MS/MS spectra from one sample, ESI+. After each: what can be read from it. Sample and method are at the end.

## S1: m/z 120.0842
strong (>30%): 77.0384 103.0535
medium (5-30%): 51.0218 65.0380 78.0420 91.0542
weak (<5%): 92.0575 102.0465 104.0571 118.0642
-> Best ion formula, uncertain: C5H14NS+. The call may need more than this one scan. Some main peaks are unassigned, so the spectrum may be mixed. Retention time: 0.8 min.

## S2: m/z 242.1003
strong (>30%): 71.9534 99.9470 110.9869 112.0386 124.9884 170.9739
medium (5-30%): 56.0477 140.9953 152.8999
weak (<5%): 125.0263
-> The ion is C9H17NNaO5+. Another ion of the same compound would help confirm this. Some main peaks are unassigned, so the spectrum may be mixed. Retention time: 1.0 min.

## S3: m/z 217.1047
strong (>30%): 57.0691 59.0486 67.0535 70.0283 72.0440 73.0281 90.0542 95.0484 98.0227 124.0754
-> Fragments with one fitting formula: 72.0440 C3H6NO+, 70.0283 C3H4NO+, 67.0535 C5H7+, 59.0486 C3H7O+, 57.0691 C4H9+. Retention time: 1.0 min.

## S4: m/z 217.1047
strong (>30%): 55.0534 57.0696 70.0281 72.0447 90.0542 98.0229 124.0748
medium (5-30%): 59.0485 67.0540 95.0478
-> Fragments with one fitting formula: 72.0447 C3H6NO+, 70.0281 C3H4NO+, 67.0540 C5H7+, 59.0485 C3H7O+, 57.0696 C4H9+, 55.0534 C4H7+. Retention time: 1.0 min.

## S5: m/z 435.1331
strong (>30%): 122.0714 [C6H8N3+] 417.1223 [C19H21N4O5S+ (H2O lost)]
medium (5-30%): 123.0772 139.0976 [C6H11N4+] 167.0926 [C7H11N4O+] 233.0268 [C12H9O3S+] 251.0377 [C12H11O4S+ (C7H12N4O2 lost)] 296.0587 [C13H14NO5S+ (C6H9N3O lost)] 418.1262 435.1327 [precursor]
-> Best ion formula, uncertain: C19H23N4O6S+. Retention time: 0.9 min.

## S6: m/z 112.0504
strong (>30%): 67.0285 [C3H3N2+ (CH3NO lost)] 72.9367 95.0245 [C4H3N2O+ (NH3 lost)]
medium (5-30%): 52.0177 [C3H2N+ (CH4N2O lost)] 53.0202 55.0280 [C2H3N2+ (C2H3NO lost)] 55.9325 68.0124 [C3H2NO+ (CH4N2 lost)] 94.0393 [C4H4N3+ (H2O lost)] 96.0205
-> [M+H]+ of C4H5N3O, probably Cytosine, N=c1ccnc(O)[nH]1. Class: Diazines. Retention time: 0.5 min.
Candidates for C4H5N3O [M+H]+, with the chance of each: Cytosine, N=c1ccnc(O)[nH]1, p=0.85 | other, p=0.15

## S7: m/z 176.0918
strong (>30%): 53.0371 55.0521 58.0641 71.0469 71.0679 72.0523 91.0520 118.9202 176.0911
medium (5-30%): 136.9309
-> The ion is C7H14NO4+. Some main peaks are unassigned, so the spectrum may be mixed. Retention time: 0.4 min.

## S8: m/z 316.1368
strong (>30%): 86.0973 [C5H12N+] 143.0307 [C4H8NaO4+ (C8H15NO3 lost)] 201.0612
medium (5-30%): 70.0017 111.0275 113.0189 125.9669 173.0426 [C5H10NaO5+ (C7H13NO2 lost)] 196.0957 [C10H14NO3+ (C2H9NaO4 lost)] 236.1253 [C11H19NNaO3+ (CH4O4 lost)]
-> Best ion formula, uncertain: C12H23NNaO7+. Retention time: 0.6 min.

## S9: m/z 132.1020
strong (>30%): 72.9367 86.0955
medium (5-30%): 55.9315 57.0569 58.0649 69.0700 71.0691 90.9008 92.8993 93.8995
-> The ion is C6H14NO2+. Some main peaks are unassigned, so the spectrum may be mixed. Retention time: 0.7 min.

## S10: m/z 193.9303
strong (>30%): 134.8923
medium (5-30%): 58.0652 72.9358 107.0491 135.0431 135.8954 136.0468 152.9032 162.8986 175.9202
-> Reads as inorganic or metal-containing ion. Retention time: 1.1 min.

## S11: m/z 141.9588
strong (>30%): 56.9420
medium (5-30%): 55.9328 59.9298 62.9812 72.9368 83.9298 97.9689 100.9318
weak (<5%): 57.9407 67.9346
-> Reads as inorganic or metal-containing ion. Retention time: 1.1 min.

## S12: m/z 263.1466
strong (>30%): 122.0703 [C6H8N3+ (C2H11N3O4 lost)] 204.0977 [C7H14N3O4+ (CH5N3 lost)]
medium (5-30%): 60.0551 98.0606 [C5H8NO+ (C3H11N5O3 lost)] 126.0644 144.0448 151.0511 179.1009 221.1243 [C7H17N4O4+ (CH2N2 lost)] 246.1188 [C8H16N5O4+ (NH3 lost)]
-> C8H19N6O4+; most likely C8H18N6O4 as [M+H]+. No structure assigned. Retention time: 0.4 min.
Candidates for C8H18N6O4 [M+H]+, with the chance of each: Streptidine, NC(N)=NC1C(O)C(O)C(O)C(N=C(N)N)C1O, p=0.50 | NC(N)=NCC1OC(O)C(N=C(N)N)C(O)C1O, p=0.10 | other, p=0.40

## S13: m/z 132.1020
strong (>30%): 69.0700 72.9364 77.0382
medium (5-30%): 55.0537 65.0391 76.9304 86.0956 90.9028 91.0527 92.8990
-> C6H14NO2+; most likely C6H13NO2 as [M+H]+. No structure assigned. Some main peaks are unassigned, so the spectrum may be mixed. Retention time: 0.7 min.

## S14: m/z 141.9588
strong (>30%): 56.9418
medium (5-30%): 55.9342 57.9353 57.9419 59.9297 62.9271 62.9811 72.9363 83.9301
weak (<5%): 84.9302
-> Reads as inorganic or metal-containing ion. This scan alone may not settle the call. Retention time: 1.2 min.

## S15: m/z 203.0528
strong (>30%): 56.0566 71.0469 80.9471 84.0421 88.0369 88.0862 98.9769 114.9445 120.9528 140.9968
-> No confident match or formula. Retention time: 0.7 min.

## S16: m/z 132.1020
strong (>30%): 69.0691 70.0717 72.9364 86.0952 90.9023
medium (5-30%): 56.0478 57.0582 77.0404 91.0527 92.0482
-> C6H14NO2+; most likely C6H13NO2 as [M+H]+. No structure assigned. Some main peaks are unassigned, so the spectrum may be mixed. Retention time: 0.7 min.

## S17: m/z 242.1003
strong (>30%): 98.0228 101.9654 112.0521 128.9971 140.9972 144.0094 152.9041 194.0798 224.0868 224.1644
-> The ion is C9H17NNaO5+. Another ion of the same compound would help confirm this. Some main peaks are unassigned, so the spectrum may be mixed. Retention time: 1.0 min.

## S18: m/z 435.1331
strong (>30%): 122.0712 [C6H8N3+] 417.1232 [C19H21N4O5S+ (H2O lost)]
medium (5-30%): 123.0764 139.0972 [C6H11N4+] 167.0918 233.0267 [C12H9O3S+] 251.0363 [C12H11O4S+ (C7H12N4O2 lost)] 418.1243 435.1315 [precursor]
weak (<5%): 137.0829
-> C19H23N4O6S+; most likely C19H22N4O6S as [M+H]+. No structure assigned. Retention time: 1.0 min.

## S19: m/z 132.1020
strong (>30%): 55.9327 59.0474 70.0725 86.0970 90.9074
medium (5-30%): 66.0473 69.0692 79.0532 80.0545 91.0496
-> The ion is C6H14NO2+. May be an in-source fragment. Some main peaks are unassigned, so the spectrum may be mixed. Retention time: 0.6 min.

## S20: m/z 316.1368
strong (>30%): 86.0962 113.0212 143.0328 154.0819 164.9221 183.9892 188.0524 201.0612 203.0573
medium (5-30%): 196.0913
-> The ion is C12H23NNaO7+. Another ion of the same compound would help confirm this. Retention time: 0.6 min.

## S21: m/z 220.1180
strong (>30%): 56.0121 [C2H2NO+ (C7H16O4 lost)] 57.0684 59.0474 67.0530 [C5H7+ (C4H11NO5 lost)] 70.0278 [C3H4NO+ (C6H14O4 lost)] 72.0442 [C3H6NO+ (C6H12O4 lost)] 90.0537 91.0560 98.0236 [C4H4NO2+ (C5H14O3 lost)] 124.0766 [C7H10NO+ (C2H8O4 lost)]
-> [M+H]+ of C9H17NO5, probably pantothenic acid, CC(C)(CO)C(O)C(=O)NCCC(=O)O. Retention time: 1.0 min.
Candidates for C9H17NO5 [M+H]+, with the chance of each: pantothenic acid, CC(C)(CO)C(O)C(=O)NCCC(=O)O, p=0.81 | 3-[(2,4-dihydroxy-4-methylpentanoyl)amino]propanoic acid, CC(C)(O)CC(O)C(=O)NCCC(=O)O, p=0.05 | other, p=0.14

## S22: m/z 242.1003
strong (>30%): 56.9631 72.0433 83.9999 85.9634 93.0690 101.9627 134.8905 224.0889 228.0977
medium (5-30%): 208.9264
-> The ion is C9H17NNaO5+. Another ion of the same compound would help confirm this. Some main peaks are unassigned, so the spectrum may be mixed. Retention time: 1.0 min.

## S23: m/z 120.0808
strong (>30%): 77.0379 [C6H5+ (C2H5N lost)]
medium (5-30%): 51.0230 [C4H3+ (C4H7N lost)] 78.0419 81.9377 91.0536 [C7H7+ (CH3N lost)] 103.0545 [C8H7+ (NH3 lost)] 104.0558
weak (<5%): 55.9332 93.0705 [C7H9+ (HCN lost)] 102.0450
-> The ion is C8H10N+. This scan alone may not settle the call. Retention time: 0.9 min.

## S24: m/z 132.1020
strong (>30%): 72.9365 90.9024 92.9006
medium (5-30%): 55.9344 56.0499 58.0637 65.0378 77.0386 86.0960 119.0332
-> C6H14NO2+; most likely C6H13NO2 as [M+H]+. No structure assigned. Some main peaks are unassigned, so the spectrum may be mixed. Retention time: 0.7 min.

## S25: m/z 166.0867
strong (>30%): 55.9341 83.9296 103.0535 [C8H7+ (CH5NO2 lost)] 120.0802 [C8H10N+ (CH2O2 lost)]
medium (5-30%): 77.0377 [C6H5+ (C3H7NO2 lost)] 79.0547 [C6H7+ (C3H5NO2 lost)] 93.0710 96.9608 121.0852 134.0596 [C8H8NO+ (CH4O lost)]
-> C9H12NO2+; most likely C9H11NO2 as [M+H]+. No structure assigned. Retention time: 1.1 min.
Candidates for C9H11NO2 [M+H]+, with the chance of each: Phenylalanine, NC(Cc1ccccc1)C(=O)O, p=0.38 | other, p=0.62

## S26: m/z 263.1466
strong (>30%): 60.0443 [C2H6NO+] 60.0549 80.9474 102.0549 [C4H8NO2+ (C4H11N5O2 lost)] 108.0435 122.0713 [C6H8N3+ (C2H11N3O4 lost)] 144.0474 204.0982 [C7H14N3O4+ (CH5N3 lost)] 205.1040 221.1276
-> [M+H]+ of C8H18N6O4; best candidate, uncertain: Streptidine, NC(N)=NC1C(O)C(O)C(O)C(N=C(N)N)C1O. Retention time: 0.4 min.
Candidates for C8H18N6O4 [M+H]+, with the chance of each: Streptidine, NC(N)=NC1C(O)C(O)C(O)C(N=C(N)N)C1O, p=0.70 | other, p=0.30

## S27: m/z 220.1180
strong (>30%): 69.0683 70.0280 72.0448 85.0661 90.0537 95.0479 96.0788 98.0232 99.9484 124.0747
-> [M+H]+ of C9H17NO5, probably pantothenic acid, CC(C)(CO)C(O)C(=O)NCCC(=O)O. Retention time: 1.0 min.

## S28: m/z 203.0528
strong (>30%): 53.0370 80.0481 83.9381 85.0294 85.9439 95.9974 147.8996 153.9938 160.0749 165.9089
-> Not annotated. Retention time: 0.7 min.

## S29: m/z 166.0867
strong (>30%): 77.0382 [C6H5+ phenyl] 103.0543 [C8H7+ (CH5NO2 lost)] 120.0808 [C8H10N+ phenylalanine immonium]
medium (5-30%): 55.9340 79.0532 [C6H7+ (piece *c1ccccc1)] 83.9299 93.0684 104.0567 121.0829 134.0592 [C8H8NO+ (CH4O lost)]
-> [M+H]+ of C9H11NO2, probably Phenylalanine, NC(Cc1ccccc1)C(=O)O. Retention time: 1.1 min.
Candidates for C9H11NO2 [M+H]+, with the chance of each: Phenylalanine, NC(Cc1ccccc1)C(=O)O, p=0.77 | 2-amino-2-cyclohepta-2,4,6-trien-1-ylacetic acid, NC(C(=O)O)C1C=CC=CC=C1, p=0.06 | other, p=0.17

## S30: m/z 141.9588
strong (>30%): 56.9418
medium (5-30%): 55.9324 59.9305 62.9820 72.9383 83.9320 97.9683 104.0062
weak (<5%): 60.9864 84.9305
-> Reads as inorganic or metal-containing ion. Retention time: 1.1 min.

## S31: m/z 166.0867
strong (>30%): 55.9341 103.0537 [C8H7+ (CH5NO2 lost)] 120.0805 [C8H10N+ phenylalanine immonium]
medium (5-30%): 77.0378 [C6H5+ phenyl] 79.0533 [C6H7+ (piece *c1ccccc1)] 83.9294 93.0697 [C7H9+ (piece *Cc1ccccc1)] 96.9606 121.0836 134.0590 [C8H8NO+ (CH4O lost)]
-> [M+H]+ of C9H11NO2, probably Phenylalanine, NC(Cc1ccccc1)C(=O)O. Retention time: 1.1 min.
Candidates for C9H11NO2 [M+H]+, with the chance of each: Phenylalanine, NC(Cc1ccccc1)C(=O)O, p=0.76 | 2-amino-2-cyclohepta-2,4,6-trien-1-ylacetic acid, NC(C(=O)O)C1C=CC=CC=C1, p=0.06 | other, p=0.18

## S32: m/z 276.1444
strong (>30%): 86.0590 [C4H8NO+ (C8H14O5 lost)] 86.0961 [C5H12N+ (C7H10O6 lost)] 87.0308 88.0395 [C3H6NO2+ (C9H16O4 lost)] 97.0285 [C5H5O2+ (C7H17NO4 lost)] 112.0396 [C5H6NO2+ (C7H16O4 lost)] 161.0685 230.1376 [C11H20NO4+ (CH2O2 lost)]
medium (5-30%): 85.0270 127.0385 [C6H7O3+ (C6H15NO3 lost)]
-> Best ion formula, uncertain: C12H22NO6+. This scan alone may not settle the call. Retention time: 0.7 min.
Candidates for C12H23NO7 [M+H-H2O]+, with the chance of each: CC(C)CC(NC(C=O)C(O)C(O)C(O)CO)C(=O)O, p=0.30 | other, p=0.70

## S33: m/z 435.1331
strong (>30%): 122.0710 [C6H8N3+] 417.1219 [C19H21N4O5S+ (H2O lost)]
medium (5-30%): 123.0756 139.0979 [C6H11N4+] 167.0910 [C6H15O5+] 168.9960 [C7H5O3S+] 233.0279 [C12H9O3S+] 251.0353 418.1239 435.1327 [precursor]
-> C19H23N4O6S+; most likely C19H22N4O6S as [M+H]+. No structure assigned. Retention time: 1.0 min.

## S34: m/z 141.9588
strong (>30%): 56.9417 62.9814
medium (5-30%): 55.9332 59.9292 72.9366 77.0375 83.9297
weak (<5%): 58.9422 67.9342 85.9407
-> Reads as inorganic or metal-containing ion. This scan alone may not settle the call. Retention time: 1.1 min.

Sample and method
Organism: Mus musculus
Mass spectrometer: 1200 series LC/MSD SL
Run details: extract: acetonitrile; material: co-culture of fallopian tube cells and ovarian tissue in agarose
Title: Norepinephrine extraction from mouse ovary
Tags: Norepinephrine, Ovary, Fallopian tube, Neurotransmitters, Catecholamines
MassIVE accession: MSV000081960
